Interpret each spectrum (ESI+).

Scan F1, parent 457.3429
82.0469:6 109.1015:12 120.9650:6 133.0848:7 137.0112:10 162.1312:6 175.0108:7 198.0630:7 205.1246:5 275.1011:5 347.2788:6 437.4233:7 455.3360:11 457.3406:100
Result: Best ion formula, uncertain: C28H45N2O3+. This scan alone may not settle the call. Eluted at 532 s.

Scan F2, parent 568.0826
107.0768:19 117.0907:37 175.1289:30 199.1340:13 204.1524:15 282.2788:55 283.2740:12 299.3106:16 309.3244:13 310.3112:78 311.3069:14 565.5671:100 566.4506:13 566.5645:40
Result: No formula scored well. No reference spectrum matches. Eluted at 535 s.

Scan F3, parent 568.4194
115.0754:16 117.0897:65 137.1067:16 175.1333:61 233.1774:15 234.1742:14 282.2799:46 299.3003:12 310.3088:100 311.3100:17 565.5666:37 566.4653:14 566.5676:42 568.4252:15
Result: Fragments with one fitting formula: 137.1067 C8H13N2+, 115.0754 C6H11O2+. No formula scored well. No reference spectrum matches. Eluted at 537 s.

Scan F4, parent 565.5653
108.0867:15 117.0900:15[C6H13O2+] 175.1335:35 227.1999:9[C14H27O2+] 233.1747:9 281.2911:13 282.2785:85[C18H36NO+] 283.2662:18 283.2783:17 299.3053:14[C18H39N2O+] 309.3299:20 310.3096:100[C20H40NO+] 327.3333:17 565.5694:78[precursor]
Result: [M+H]+ of C36H72N2O2; probably N-[2-(hexadecanoylamino)ethyl]octadecanamide, CCCCCCCCCCCCCCCCCC(=O)NCCNC(=O)CCCCCCCCCCCCCCC or a near isomer. Likely class: Fatty Acyls. Eluted at 539 s.
Structure candidates for C36H72N2O2 [M+H]+, most likely first: N-[2-(hexadecanoylamino)ethyl]octadecanamide, CCCCCCCCCCCCCCCCCC(=O)NCCNC(=O)CCCCCCCCCCCCCCC, p=0.75; none of these, p=0.25

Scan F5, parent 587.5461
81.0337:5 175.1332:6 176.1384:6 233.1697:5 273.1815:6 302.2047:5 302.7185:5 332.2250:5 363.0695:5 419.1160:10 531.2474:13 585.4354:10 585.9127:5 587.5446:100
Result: Best ion formula, uncertain: C36H72N2NaO2+. This ion alone may not settle the call. Eluted at 544 s.

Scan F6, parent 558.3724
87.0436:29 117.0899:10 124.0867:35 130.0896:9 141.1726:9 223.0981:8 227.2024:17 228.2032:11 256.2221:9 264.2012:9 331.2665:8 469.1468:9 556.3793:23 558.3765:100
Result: Fragments with one fitting formula: 87.0436 C4H7O2+. No formula scored well. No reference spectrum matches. Eluted at 544 s.

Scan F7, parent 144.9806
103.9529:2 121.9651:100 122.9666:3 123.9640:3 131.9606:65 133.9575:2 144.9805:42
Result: Reads as inorganic or metal-containing ion. Eluted at 547 s.

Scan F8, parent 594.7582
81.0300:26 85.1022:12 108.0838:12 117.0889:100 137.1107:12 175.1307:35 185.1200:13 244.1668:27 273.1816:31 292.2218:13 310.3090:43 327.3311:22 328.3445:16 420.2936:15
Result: No formula scored well. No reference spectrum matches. Eluted at 548 s.

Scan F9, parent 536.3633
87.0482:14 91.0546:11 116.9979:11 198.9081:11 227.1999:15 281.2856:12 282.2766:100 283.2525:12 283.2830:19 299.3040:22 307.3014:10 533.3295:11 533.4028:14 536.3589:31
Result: Fragments with one fitting formula: 91.0546 C7H7+. No formula scored well. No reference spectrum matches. Eluted at 549 s.

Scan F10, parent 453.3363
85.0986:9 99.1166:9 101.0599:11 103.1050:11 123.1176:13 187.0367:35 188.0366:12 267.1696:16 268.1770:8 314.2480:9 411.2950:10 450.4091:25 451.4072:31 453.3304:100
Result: Fragments with one fitting formula: 123.1176 C9H15+, 101.0599 C5H9O2+, 99.1166 C7H15+. No formula scored well. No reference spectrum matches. Eluted at 550 s.

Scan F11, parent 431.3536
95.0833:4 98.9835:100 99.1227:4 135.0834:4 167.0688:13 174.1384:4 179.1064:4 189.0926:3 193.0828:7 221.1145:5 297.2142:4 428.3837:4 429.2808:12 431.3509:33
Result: Best ion formula, uncertain: C28H47O3+. This scan alone may not settle the call. Some main peaks are unassigned, so the spectrum may be mixed. Eluted at 550 s.

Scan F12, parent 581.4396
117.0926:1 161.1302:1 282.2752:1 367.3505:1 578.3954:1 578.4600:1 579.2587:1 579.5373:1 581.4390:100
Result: Best ion formula, uncertain: C32H62NaO7+. This ion alone may not settle the call. Eluted at 551 s.

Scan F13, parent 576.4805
199.1676:7[C12H23O2+] 227.1666:3 227.2014:100[C14H27O2+] 228.2036:18 229.2150:3 255.2362:14 267.2742:4 282.2805:4 299.3048:3 367.3622:4 405.3632:4 559.4553:5[C32H63O7+] 573.4269:5 576.4778:10[precursor]
Result: Best ion formula, uncertain: C32H66NO7+. This ion alone may not settle the call. Eluted at 551 s.

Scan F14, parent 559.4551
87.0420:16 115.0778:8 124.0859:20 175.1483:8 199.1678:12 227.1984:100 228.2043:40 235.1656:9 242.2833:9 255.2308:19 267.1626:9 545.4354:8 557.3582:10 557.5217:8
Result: Best ion formula, uncertain: C32H63O7+. This scan alone may not settle the call. Eluted at 553 s.

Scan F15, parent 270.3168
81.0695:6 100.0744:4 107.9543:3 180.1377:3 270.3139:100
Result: Best ion formula, uncertain: C18H40N+. This scan alone may not settle the call. Eluted at 553 s.

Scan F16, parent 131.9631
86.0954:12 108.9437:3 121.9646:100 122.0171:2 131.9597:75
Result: Reads as inorganic or metal-containing ion. This scan alone may not settle the call. Eluted at 555 s.

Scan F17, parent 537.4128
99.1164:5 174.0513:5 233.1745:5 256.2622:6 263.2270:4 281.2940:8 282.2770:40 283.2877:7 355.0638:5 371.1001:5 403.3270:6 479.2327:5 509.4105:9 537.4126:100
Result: Best ion formula, uncertain: C30H58NaO6+. This ion alone may not settle the call. Eluted at 556 s.

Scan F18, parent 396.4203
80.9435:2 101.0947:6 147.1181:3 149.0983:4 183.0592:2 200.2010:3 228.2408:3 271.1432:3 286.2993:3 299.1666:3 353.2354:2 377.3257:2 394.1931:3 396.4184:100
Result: Best ion formula, uncertain: C26H54NO+. This scan alone may not settle the call. Eluted at 564 s.

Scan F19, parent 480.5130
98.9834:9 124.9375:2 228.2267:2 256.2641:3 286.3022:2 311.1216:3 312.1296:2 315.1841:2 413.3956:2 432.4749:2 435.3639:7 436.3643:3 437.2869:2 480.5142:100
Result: Best ion formula, uncertain: C32H66NO+. This scan alone may not settle the call. Eluted at 569 s.

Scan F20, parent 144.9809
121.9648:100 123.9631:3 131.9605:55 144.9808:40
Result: Reads as inorganic or metal-containing ion. Eluted at 579 s.

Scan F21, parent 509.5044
253.2631:16[C16H33N2+] 254.2487:46[C16H32NO+] 255.2465:9 271.2722:17[C16H35N2O+] 282.2783:36[C18H36NO+] 283.2832:17 299.3153:11 301.3067:7 310.3033:7 339.1445:5 416.3513:6 506.3651:6 507.2895:6 509.5029:100[precursor]
Result: Best ion formula, uncertain: C32H65N2O2+. Eluted at 582 s.
Structure candidates for C32H64N2O2 [M+H]+, most likely first: N-[2-(tetradecanoylamino)ethyl]hexadecanamide, CCCCCCCCCCCCCCCC(=O)NCCNC(=O)CCCCCCCCCCCCC, p=0.09; N-[4-(tetradecanoylamino)butyl]tetradecanamide, CCCCCCCCCCCCCC(=O)NCCCCNC(=O)CCCCCCCCCCCCC, p=0.03; none of these, p=0.88

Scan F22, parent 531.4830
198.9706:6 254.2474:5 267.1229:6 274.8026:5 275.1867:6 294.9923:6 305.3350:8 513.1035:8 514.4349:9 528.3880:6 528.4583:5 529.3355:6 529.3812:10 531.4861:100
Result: Best ion formula, uncertain: C32H64N2NaO2+. This ion alone may not settle the call. Eluted at 584 s.

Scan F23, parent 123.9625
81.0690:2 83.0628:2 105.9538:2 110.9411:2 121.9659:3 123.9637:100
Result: Reads as inorganic or metal-containing ion. Eluted at 585 s.

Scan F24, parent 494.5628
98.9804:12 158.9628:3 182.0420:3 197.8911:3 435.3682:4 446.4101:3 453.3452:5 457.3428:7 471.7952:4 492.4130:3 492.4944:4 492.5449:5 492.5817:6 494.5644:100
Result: Best ion formula, uncertain: C34H72N+. This scan alone may not settle the call. Eluted at 589 s.

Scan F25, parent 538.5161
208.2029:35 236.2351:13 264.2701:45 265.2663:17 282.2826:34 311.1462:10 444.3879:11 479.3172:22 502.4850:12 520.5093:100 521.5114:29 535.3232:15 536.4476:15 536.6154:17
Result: Tentatively the lipid Cer 34:1;O2 (C34H67NO3, [M+H]+). Eluted at 595 s.

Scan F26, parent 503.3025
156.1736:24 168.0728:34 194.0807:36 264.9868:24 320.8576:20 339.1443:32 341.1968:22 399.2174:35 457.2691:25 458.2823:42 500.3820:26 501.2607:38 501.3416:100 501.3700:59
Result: Losses from the precursor: CH3NO to 458.2823. Fragments with one fitting formula: 156.1736 C10H22N+. No formula scored well. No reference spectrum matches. Eluted at 597 s.

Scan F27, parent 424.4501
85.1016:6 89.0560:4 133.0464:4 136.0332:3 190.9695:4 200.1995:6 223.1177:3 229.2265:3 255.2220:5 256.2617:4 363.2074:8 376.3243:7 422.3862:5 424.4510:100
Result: Best ion formula, uncertain: C28H58NO+. This scan alone may not settle the call. Eluted at 598 s.

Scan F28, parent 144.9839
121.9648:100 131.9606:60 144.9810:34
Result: Best ion formula, uncertain: C5H2N2NaS+. This scan alone may not settle the call. Some main peaks are unassigned, so the spectrum may be mixed. Eluted at 611 s.

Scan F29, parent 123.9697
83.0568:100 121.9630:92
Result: Reads as inorganic or metal-containing ion. This scan alone may not settle the call. Eluted at 614 s.

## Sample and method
Sample origin: Homo sapiens
Instrument: maXis impact HD
Material: stool (fecal swab)
Method: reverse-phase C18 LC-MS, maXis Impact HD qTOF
Extract: 90% ethanol-water
Data set: American Gut Phase 1 - Metabolomics
Keywords: human, stool, fecal, metabolome
